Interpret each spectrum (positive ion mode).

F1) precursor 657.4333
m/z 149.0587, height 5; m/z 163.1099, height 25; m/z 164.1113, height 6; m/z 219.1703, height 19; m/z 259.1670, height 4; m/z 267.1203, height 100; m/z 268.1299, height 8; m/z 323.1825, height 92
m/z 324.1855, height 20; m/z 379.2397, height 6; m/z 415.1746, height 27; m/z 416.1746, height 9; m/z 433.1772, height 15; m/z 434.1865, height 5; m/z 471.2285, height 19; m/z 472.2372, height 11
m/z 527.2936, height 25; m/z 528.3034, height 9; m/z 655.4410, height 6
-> [M+H]+ of C39H60O8; best candidate, uncertain: CC(C)(C)c1cc(CCC(=O)OCC(CO)(CO)COC(=O)CCc2cc(C(C)(C)C)c(O)c(C(C)(C)C)c2)cc(C(C)(C)C)c1O. A better scan would help confirm this. tR 7.5 min.
Ranked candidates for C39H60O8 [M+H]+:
- CC(C)(C)c1cc(CCC(=O)OCC(CO)(CO)COC(=O)CCc2cc(C(C)(C)C)c(O)c(C(C)(C)C)c2)cc(C(C)(C)C)c1O (0.52)
- not listed (0.48)

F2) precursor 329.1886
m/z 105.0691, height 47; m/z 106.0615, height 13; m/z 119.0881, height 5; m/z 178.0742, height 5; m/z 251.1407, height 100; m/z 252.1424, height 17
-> Precursor loses C6H6 to 251.1407. Formula candidates: C16H29N2O3S+, score 0.27. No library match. tR 7.5 min.

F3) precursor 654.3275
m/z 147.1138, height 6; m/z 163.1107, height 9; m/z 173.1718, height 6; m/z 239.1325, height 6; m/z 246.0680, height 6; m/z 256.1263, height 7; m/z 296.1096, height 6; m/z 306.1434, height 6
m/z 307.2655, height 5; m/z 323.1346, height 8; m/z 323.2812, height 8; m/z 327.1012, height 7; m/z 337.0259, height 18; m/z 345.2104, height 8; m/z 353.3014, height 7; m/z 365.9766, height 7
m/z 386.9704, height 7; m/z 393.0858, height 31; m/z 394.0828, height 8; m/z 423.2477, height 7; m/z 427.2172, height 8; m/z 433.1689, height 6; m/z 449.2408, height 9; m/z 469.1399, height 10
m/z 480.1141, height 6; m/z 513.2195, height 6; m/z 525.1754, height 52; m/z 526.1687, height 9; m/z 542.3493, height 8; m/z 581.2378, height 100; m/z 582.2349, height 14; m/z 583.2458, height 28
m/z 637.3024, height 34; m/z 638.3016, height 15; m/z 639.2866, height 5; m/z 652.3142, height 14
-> Precursor loses NH3 to 637.3024. Formula: undetermined. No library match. tR 7.6 min.

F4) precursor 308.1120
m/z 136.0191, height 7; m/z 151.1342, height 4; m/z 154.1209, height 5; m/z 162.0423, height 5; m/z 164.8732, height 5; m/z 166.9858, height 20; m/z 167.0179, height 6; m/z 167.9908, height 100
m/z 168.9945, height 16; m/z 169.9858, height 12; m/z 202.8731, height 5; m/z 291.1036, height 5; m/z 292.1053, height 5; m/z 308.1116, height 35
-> Likely metal adduct ion. tR 7.4 min.

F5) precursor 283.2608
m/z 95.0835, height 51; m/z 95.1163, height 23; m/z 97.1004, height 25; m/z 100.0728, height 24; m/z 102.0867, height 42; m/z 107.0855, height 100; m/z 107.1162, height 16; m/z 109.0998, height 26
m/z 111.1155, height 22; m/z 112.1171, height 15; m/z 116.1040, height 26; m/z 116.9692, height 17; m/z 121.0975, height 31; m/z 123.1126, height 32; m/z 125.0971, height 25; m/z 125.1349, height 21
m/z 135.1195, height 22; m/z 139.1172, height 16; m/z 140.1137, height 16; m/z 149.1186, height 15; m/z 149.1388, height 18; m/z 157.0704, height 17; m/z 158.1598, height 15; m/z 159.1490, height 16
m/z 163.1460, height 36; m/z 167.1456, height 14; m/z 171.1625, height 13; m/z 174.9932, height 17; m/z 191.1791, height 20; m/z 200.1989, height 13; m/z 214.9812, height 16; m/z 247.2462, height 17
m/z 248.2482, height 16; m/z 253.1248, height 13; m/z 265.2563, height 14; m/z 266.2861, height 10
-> Best ion formula, uncertain: C18H35O2+. Much of the strong signal is not assigned to this ion. tR 7.8 min.

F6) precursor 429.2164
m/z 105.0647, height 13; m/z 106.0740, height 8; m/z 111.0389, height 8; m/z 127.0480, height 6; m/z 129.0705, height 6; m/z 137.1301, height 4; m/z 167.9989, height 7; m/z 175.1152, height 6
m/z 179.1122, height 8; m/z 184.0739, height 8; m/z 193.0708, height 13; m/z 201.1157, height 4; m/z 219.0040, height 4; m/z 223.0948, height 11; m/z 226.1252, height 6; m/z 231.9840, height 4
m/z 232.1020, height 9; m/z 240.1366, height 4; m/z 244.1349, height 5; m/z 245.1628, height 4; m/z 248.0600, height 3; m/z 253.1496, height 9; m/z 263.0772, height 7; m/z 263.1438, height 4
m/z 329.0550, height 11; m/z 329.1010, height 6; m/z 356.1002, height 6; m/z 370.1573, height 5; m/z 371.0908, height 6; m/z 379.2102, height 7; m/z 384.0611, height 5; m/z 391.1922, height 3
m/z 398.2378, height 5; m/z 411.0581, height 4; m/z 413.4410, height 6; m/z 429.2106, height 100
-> By mass alone: 129.0705 C10H9+, 105.0647 C3H9N2O2+. Formula: undetermined. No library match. tR 7.5 min.

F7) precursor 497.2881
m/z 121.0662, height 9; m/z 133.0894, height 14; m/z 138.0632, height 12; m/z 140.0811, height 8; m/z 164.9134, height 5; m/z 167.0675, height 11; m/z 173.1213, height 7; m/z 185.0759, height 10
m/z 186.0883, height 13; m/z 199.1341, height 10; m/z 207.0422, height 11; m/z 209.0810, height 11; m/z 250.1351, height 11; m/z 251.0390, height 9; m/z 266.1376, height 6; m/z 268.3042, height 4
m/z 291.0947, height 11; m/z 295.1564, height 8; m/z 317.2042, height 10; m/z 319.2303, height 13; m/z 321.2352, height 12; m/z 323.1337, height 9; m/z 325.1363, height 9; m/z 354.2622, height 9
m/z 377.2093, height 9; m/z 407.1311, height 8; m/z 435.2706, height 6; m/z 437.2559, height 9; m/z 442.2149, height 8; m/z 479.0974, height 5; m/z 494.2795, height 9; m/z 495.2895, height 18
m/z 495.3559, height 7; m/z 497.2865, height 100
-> Best ion formula, uncertain: C28H42NaO6+. Another ion of the same compound would help confirm this. tR 7.3 min.

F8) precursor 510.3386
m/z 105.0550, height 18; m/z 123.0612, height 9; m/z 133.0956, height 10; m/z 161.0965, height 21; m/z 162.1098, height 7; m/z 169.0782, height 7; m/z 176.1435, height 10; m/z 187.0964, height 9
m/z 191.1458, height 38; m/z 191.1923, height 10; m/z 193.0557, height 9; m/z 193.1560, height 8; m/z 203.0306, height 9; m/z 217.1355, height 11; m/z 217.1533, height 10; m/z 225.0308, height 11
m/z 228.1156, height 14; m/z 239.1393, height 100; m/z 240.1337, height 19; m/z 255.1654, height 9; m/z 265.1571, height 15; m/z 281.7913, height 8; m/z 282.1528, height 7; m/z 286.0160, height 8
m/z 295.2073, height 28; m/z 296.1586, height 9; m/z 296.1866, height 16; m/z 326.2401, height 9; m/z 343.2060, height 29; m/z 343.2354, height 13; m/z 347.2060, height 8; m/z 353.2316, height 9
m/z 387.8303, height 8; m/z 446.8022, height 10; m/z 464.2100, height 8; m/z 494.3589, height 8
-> Best ion formula, uncertain: C35H44NO2+. A better scan would help confirm this. Much of the strong signal is not assigned to this ion. tR 7.6 min.

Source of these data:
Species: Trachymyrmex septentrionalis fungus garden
MS platform: maXis
Method: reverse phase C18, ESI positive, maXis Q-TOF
Latitude and longitude as deposited: 34.39 N, 79.00 W
Material: fungus garden
Extract: dichloromethane-methanol 2:1
Dataset: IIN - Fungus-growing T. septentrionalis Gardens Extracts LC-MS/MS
